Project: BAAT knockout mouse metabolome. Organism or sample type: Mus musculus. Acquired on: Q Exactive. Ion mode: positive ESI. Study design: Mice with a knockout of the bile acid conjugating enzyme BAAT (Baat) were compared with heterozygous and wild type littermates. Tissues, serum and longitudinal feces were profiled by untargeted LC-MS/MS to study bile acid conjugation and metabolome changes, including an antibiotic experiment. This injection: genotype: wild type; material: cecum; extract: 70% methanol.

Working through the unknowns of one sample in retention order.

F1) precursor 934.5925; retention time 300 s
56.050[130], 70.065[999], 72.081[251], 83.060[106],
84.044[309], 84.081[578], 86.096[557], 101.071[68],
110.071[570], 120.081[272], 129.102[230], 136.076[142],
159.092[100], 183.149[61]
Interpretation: Low-mass fragments fit 159.092 C10H11N2+, 136.076 C8H10NO+, 129.102 C6H13N2O+, 120.081 C8H10N+, 110.071 C5H8N3+, 101.071 C4H9N2O+, 86.096 C5H12N+, 84.081 C5H10N+, 84.044 C4H6NO+, 83.060 C4H7N2+, 72.081 C4H10N+, 70.065 C4H8N+, 56.050 C3H6N+. Formula: undetermined. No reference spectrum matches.

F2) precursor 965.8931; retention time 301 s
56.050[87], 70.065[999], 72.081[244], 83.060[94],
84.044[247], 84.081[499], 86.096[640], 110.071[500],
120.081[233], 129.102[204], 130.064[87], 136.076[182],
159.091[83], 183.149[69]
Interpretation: Low-mass fragments fit 136.076 C8H10NO+, 129.102 C6H13N2O+, 120.081 C8H10N+, 110.071 C5H8N3+, 86.096 C5H12N+, 84.081 C5H10N+, 84.044 C4H6NO+, 83.060 C4H7N2+, 72.081 C4H10N+, 70.065 C4H8N+, 56.050 C3H6N+. Formula: undetermined. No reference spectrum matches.

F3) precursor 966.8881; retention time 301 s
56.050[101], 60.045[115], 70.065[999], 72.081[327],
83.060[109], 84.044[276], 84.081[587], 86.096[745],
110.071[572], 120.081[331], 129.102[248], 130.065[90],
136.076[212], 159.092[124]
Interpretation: Low-mass fragments fit 159.092 C10H11N2+, 136.076 C8H10NO+, 130.065 C9H8N+, 129.102 C6H13N2O+, 120.081 C8H10N+, 110.071 C5H8N3+, 86.096 C5H12N+, 84.081 C5H10N+, 84.044 C4H6NO+, 83.060 C4H7N2+, 72.081 C4H10N+, 70.065 C4H8N+, 60.045 C2H6NO+, 56.050 C3H6N+. Formula: undetermined. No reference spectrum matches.

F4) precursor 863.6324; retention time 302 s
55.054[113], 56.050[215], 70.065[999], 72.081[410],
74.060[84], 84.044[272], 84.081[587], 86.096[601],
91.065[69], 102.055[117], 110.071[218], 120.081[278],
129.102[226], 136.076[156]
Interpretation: Low-mass fragments fit 136.076 C8H10NO+, 129.102 C6H13N2O+, 120.081 C8H10N+, 110.071 C5H8N3+, 102.055 C4H8NO2+, 86.096 C5H12N+, 84.081 C5H10N+, 84.044 C4H6NO+, 74.060 C3H8NO+, 72.081 C4H10N+, 70.065 C4H8N+, 56.050 C3H6N+, 55.054 C4H7+. Formula: undetermined. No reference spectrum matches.

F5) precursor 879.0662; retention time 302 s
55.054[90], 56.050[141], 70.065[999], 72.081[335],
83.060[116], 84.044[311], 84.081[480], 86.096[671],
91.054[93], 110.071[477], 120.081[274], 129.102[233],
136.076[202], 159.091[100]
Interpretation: Low-mass fragments fit 159.091 C10H11N2+, 136.076 C8H10NO+, 129.102 C6H13N2O+, 120.081 C8H10N+, 110.071 C5H8N3+, 91.054 C7H7+, 86.096 C5H12N+, 84.081 C5H10N+, 84.044 C4H6NO+, 83.060 C4H7N2+, 72.081 C4H10N+, 70.065 C4H8N+, 56.050 C3H6N+, 55.054 C4H7+. Formula: undetermined. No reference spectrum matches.

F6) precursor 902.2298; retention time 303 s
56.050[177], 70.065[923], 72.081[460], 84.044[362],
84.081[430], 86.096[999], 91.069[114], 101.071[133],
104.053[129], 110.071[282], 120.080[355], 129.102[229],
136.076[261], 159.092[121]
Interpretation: Low-mass fragments fit 136.076 C8H10NO+, 129.102 C6H13N2O+, 120.080 C8H10N+, 110.071 C5H8N3+, 101.071 C4H9N2O+, 86.096 C5H12N+, 84.081 C5H10N+, 84.044 C4H6NO+, 72.081 C4H10N+, 70.065 C4H8N+, 56.050 C3H6N+. Formula: undetermined. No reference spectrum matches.

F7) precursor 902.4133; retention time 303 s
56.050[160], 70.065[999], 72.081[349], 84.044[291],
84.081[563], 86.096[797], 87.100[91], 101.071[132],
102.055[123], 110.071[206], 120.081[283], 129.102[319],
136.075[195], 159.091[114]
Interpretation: Low-mass fragments fit 159.091 C10H11N2+, 136.075 C8H10NO+, 129.102 C6H13N2O+, 120.081 C8H10N+, 110.071 C5H8N3+, 102.055 C4H8NO2+, 101.071 C4H9N2O+, 86.096 C5H12N+, 84.081 C5H10N+, 84.044 C4H6NO+, 72.081 C4H10N+, 70.065 C4H8N+, 56.050 C3H6N+. Formula: undetermined. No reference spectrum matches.

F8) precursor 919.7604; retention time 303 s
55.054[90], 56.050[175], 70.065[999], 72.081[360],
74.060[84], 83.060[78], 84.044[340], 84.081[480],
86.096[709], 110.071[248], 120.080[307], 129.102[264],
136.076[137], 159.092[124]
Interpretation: Low-mass fragments fit 159.092 C10H11N2+, 136.076 C8H10NO+, 129.102 C6H13N2O+, 120.080 C8H10N+, 110.071 C5H8N3+, 86.096 C5H12N+, 84.081 C5H10N+, 84.044 C4H6NO+, 83.060 C4H7N2+, 74.060 C3H8NO+, 72.081 C4H10N+, 70.065 C4H8N+, 56.050 C3H6N+, 55.054 C4H7+. Formula: undetermined. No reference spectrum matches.
